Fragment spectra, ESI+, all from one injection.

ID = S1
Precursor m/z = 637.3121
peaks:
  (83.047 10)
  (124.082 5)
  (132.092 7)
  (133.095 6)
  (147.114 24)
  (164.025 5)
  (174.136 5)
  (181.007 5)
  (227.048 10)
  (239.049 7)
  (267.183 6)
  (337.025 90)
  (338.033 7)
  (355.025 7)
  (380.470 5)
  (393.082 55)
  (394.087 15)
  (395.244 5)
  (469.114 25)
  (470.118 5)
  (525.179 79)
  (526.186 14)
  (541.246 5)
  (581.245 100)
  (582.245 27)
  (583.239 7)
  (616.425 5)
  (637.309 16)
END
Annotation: Ion formula probably C33H51O8P2+. Confidence 0.58. Observed at 6.4 min.
Chance of each structure for C33H50O8P2 [M+H]+: CC(C)(C)c1ccc(OP2(=O)OCC3(CO2)COP(=O)(Oc2ccc(C(C)(C)C)cc2C(C)(C)C)OC3)c(C(C)(C)C)c1 47%; not listed 53%
Assigned peaks: m/z 637.309 C33H51O8P2+ (precursor); m/z 581.245 C29H43O8P2+ (C4H8 lost); m/z 541.246 C27H43O7P2+ (C6H8O lost); m/z 525.179 C25H35O8P2+ (C8H16 lost); m/z 469.114 C21H27O8P2+ (C12H24 lost); m/z 393.082 C15H23O8P2+; m/z 181.007 C8H6O3P+

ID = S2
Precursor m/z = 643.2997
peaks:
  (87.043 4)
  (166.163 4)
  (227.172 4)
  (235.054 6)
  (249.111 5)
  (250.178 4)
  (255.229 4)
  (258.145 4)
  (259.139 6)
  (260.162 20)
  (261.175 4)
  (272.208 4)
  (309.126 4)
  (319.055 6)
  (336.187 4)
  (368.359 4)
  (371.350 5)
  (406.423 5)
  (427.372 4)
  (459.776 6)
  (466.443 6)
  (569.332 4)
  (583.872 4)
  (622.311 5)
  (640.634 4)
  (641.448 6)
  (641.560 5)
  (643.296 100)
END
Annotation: Ion formula probably C33H50NaO7P2+. Another ion of the same compound would help confirm this. Observed at 7.2 min.

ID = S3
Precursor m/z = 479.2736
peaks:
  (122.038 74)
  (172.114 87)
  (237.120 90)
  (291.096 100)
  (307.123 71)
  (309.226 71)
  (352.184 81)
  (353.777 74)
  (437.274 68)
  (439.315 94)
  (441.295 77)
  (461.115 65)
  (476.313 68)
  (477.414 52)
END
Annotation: Ion formula probably C28H41NaO3P+. Another ion of the same compound would help confirm this. Observed at 6.8 min.

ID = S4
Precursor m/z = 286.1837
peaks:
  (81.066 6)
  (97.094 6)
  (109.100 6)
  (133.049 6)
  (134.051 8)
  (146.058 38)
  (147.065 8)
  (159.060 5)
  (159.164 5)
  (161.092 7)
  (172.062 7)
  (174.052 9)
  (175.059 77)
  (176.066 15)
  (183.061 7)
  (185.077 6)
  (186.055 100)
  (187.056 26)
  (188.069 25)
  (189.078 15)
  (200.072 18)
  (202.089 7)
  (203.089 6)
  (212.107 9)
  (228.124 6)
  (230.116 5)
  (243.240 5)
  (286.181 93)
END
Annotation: Ion formula probably C18H24NO2+. This scan alone may not settle the call. Confidence 0.82. Observed at 6.1 min.
Chance of each structure for C18H23NO2 [M+H]+: 1-hydroxy-2-(non-1-en-1-yl)quinolin-4-one, CCCCCCCC=Cc1cc(=O)c2ccccc2n1O 28%; not listed 72%
Assigned peaks: m/z 286.181 C18H24NO2+ (precursor); m/z 230.116 C14H16NO2+ (C4H8 lost); m/z 212.107 C14H14NO+ (C4H10O lost); m/z 200.072 C12H10NO2+ (C6H14 lost); m/z 188.069 C11H10NO2+ (C7H14 lost); m/z 186.055 C11H8NO2+ (C7H16 lost); m/z 109.100 C8H13+ (C10H11NO2 lost)

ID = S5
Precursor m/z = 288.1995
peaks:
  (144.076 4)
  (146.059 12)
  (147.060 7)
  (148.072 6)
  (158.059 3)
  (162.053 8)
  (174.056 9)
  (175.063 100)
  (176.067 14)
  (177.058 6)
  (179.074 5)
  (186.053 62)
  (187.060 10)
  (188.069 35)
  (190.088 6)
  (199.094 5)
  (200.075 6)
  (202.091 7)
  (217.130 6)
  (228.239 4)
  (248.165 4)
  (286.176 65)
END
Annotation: Reads as calcium adduct ion (CaC17H30N+). Confidence 0.56. Observed at 7.0 min.

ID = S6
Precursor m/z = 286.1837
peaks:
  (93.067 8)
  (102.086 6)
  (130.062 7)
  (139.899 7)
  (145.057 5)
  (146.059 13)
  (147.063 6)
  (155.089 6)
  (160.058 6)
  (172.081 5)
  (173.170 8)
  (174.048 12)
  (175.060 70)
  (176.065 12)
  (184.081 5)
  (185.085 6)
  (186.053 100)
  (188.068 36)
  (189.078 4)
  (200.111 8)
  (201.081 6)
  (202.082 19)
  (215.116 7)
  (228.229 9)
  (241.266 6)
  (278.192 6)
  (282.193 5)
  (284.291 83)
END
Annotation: Ion formula probably C18H24NO2+. This scan alone may not settle the call. Much of the strong signal is not assigned to this ion. Observed at 6.5 min.

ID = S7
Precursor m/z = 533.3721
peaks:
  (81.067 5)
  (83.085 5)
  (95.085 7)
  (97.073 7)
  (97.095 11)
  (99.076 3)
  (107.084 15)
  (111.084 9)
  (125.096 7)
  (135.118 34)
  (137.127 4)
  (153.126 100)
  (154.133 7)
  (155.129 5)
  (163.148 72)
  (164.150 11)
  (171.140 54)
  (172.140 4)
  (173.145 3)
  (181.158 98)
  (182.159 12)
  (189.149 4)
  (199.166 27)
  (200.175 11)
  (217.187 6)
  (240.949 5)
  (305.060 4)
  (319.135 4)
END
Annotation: [M+H]+ of C28H52O9; a weak lead is CCCCCCCCCC(CC(=O)OC(CCCCCCC)CC(=O)O)OC1OC(C)C(O)C(O)C1O or something close to it. Confidence 0.52. Observed at 5.9 min.
Chance of each structure for C28H52O9 [M+H]+: CCCCCCCCCC(CC(=O)OC(CCCCCCC)CC(=O)O)OC1OC(C)C(O)C(O)C1O 26%; CCCCCCCCCC(CC(=O)O)OC(=O)CC(CCCCCCC)OC1OC(C)C(O)C(O)C1O 18%; not listed 56%
Assigned peaks: m/z 181.158 C12H21O+; m/z 163.148 C12H19+; m/z 153.126 C10H17O+; m/z 135.118 C10H15+; m/z 125.096 C8H13O+; m/z 107.084 C8H11+; m/z 95.085 C7H11+; m/z 83.085 C6H11+

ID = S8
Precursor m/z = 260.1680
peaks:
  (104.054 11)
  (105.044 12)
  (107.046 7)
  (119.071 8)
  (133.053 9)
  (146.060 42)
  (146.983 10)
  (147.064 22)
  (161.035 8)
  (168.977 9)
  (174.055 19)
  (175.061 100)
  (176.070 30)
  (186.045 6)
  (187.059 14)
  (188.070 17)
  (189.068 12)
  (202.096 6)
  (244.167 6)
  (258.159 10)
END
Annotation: Likely 2-heptyl-3-hydroxy-4(1H)-Quinolone, CCCCCCCc1nc2ccccc2c(O)c1O or a close isomer (C16H21NO2, [M+H]+). Confidence 0.71. Observed at 5.8 min.
Chance of each structure for C16H21NO2 [M+H]+: 2-heptyl-3-hydroxy-4(1H)-Quinolone, CCCCCCCc1nc2ccccc2c(O)c1O 44%; not listed 56%
Assigned peaks: m/z 188.070 C11H10NO2+ (C5H12 lost); m/z 176.070 C10H10NO2+ (C6H12 lost); m/z 174.055 C10H8NO2+ (C6H14 lost); m/z 146.060 C9H8NO+ (C7H14O lost)

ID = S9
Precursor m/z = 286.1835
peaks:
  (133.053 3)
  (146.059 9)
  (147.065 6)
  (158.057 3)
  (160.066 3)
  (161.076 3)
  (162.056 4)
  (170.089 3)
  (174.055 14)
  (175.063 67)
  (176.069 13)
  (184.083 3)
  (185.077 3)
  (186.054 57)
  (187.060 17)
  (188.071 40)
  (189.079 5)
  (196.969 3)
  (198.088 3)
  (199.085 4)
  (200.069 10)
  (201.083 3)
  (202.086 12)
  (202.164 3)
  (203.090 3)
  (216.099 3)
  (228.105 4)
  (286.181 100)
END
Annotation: Reads as calcium adduct ion (CaC15H29NNa+). Confidence 0.79. Observed at 7.2 min.

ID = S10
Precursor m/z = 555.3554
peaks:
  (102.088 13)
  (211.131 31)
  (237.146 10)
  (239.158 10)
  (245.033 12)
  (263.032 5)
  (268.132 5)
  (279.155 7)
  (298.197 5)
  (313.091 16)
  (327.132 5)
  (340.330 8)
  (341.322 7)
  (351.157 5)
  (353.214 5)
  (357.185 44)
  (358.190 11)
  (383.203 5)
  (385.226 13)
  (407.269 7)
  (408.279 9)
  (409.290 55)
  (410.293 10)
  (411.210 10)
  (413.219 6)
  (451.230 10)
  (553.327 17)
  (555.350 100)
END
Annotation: Likely formula C28H52O9 ([M+Na]+, ion C28H52NaO9+). This scan alone may not settle the call. Confidence 0.82. Observed at 5.7 min.
Chance of each structure for C28H52O9 [M+Na]+: CCCCCCCCCC(CC(=O)O)OC(=O)CC(CCCCCCC)OC1OC(C)C(O)C(O)C1O 34%; CCCCCCCCCC(CC(=O)OC(CCCCCCC)CC(=O)O)OC1OC(C)C(O)C(O)C1O 11%; not listed 55%
Assigned peaks: m/z 555.350 C28H52NaO9+ (precursor); m/z 413.219 C19H34NaO8+ (C9H18O lost); m/z 409.290 C22H42NaO5+ (C6H10O4 lost); m/z 385.226 C20H33O7+ (C8H19NaO2 lost); m/z 383.203 C18H32NaO7+ (C10H20O2 lost); m/z 357.185 C16H30NaO7+ (C12H22O2 lost); m/z 353.214 C16H33O8+; m/z 341.322 C25H41+; m/z 313.091 C12H18NaO8+; m/z 279.155 C14H24NaO4+

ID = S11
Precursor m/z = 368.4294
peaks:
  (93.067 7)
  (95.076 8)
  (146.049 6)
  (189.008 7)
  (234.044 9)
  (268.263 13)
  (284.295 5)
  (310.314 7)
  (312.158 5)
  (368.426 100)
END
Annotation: Ion formula probably C25H54N+. This scan alone may not settle the call. Observed at 7.0 min.

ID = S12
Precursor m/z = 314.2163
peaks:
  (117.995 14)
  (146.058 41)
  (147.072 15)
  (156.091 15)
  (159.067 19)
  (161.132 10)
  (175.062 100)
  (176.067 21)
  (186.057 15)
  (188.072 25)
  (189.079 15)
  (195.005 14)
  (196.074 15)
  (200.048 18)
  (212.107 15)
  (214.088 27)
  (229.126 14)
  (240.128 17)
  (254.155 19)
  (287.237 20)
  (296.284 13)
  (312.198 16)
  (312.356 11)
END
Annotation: Reads as metal adduct ion. This scan alone may not settle the call. Confidence 0.64. Observed at 6.7 min.

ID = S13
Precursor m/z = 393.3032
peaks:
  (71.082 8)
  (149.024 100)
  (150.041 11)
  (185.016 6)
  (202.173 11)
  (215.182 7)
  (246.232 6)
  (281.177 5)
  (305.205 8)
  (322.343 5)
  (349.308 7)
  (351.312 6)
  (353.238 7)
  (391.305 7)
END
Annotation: Ion formula probably C22H42NaO4+. This scan alone may not settle the call. Observed at 7.1 min.

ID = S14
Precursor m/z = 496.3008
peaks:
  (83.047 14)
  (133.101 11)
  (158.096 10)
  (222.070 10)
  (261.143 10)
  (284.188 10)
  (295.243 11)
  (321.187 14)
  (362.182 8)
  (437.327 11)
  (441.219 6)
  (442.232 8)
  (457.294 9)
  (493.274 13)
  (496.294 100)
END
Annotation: Ion formula probably C28H44NNaO3P+. Another ion of the same compound would help confirm this. Observed at 6.5 min.

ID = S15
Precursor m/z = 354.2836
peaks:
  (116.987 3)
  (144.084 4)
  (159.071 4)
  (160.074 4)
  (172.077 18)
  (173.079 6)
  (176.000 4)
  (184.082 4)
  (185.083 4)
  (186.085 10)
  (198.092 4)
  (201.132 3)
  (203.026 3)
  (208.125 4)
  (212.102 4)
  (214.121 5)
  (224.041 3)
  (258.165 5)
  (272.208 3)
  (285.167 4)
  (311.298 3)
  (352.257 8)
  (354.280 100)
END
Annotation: Ion formula probably C24H36NO+. This scan alone may not settle the call. Observed at 5.8 min.

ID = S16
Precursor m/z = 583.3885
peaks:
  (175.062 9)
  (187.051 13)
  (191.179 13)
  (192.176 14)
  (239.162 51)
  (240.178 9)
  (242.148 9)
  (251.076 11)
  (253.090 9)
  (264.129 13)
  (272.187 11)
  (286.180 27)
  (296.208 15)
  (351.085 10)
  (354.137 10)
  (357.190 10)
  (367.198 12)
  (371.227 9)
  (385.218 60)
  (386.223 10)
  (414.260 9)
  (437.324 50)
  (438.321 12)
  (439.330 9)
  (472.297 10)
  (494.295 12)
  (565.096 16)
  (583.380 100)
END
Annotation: Ion formula probably C30H56NaO9+. This scan alone may not settle the call. Confidence 0.66. Observed at 6.4 min.
Chance of each structure for C30H56O9 [M+Na]+: CCCCCCCCCC(CC(=O)O)OC(=O)CC(CCCCCCCCC)OC1OC(C)C(O)C(O)C1O 31%; not listed 69%
Assigned peaks: m/z 583.380 C30H56NaO9+ (precursor); m/z 437.324 C24H46NaO5+ (C6H10O4 lost); m/z 371.227 C16H35O9+; m/z 367.198 C16H31O9+; m/z 253.090 C9H17O8+

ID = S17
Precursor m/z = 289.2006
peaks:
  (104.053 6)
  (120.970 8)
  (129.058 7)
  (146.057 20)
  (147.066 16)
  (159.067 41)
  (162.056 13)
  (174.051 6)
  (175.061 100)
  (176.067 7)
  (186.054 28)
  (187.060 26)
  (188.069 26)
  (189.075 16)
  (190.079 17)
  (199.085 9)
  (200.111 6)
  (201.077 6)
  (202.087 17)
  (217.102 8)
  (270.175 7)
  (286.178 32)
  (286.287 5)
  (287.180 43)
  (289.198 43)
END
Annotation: Ion formula probably C18H26NO2+. What was isolated is the M+1 isotope of that ion. Observed at 6.6 min.

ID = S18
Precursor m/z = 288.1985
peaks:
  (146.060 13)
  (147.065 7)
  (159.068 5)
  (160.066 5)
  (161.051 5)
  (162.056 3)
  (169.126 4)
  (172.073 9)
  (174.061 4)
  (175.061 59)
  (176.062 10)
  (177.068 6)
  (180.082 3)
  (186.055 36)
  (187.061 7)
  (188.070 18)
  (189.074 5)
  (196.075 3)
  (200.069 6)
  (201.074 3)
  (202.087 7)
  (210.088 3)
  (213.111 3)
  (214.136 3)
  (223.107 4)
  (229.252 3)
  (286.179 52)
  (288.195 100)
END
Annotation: The ion is C18H26NO2+. Observed at 6.0 min.

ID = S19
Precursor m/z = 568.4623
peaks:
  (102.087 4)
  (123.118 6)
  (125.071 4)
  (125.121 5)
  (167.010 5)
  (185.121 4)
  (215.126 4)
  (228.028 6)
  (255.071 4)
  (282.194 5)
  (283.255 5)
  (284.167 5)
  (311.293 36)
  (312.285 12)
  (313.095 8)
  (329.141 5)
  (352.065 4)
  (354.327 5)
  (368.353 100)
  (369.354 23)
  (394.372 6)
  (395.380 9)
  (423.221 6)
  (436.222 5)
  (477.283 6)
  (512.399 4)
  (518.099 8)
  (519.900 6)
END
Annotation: Likely formula C33H61NO6 ([M+H]+, ion C33H62NO6+). This scan alone may not settle the call. Confidence 0.82. Observed at 5.8 min.
Chance of each structure for C33H61NO6 [M+H]+: CCCCCCCCCCCCCCCCCC(=O)OCCN1C(C)(C)CC(OC(=O)CCC(=O)O)CC1(C)C (in silico) 18%; not listed 82%
Assigned peaks: m/z 512.399 C29H54NO6+ (C4H8 lost); m/z 394.372 C25H48NO2+ (C8H14O4 lost); m/z 368.353 C23H46NO2+; m/z 311.293 C20H39O2+; m/z 284.167 C18H22NO2+; m/z 282.194 C12H28NO6+; m/z 215.126 C11H19O4+; m/z 123.118 C9H15+

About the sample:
Sample origin: Pseudomonas aeruginosa
Mass spectrometer: microTOF LC
Extract: ethyl acetate/methanol
Genotype: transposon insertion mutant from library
Strain: PA14
Title: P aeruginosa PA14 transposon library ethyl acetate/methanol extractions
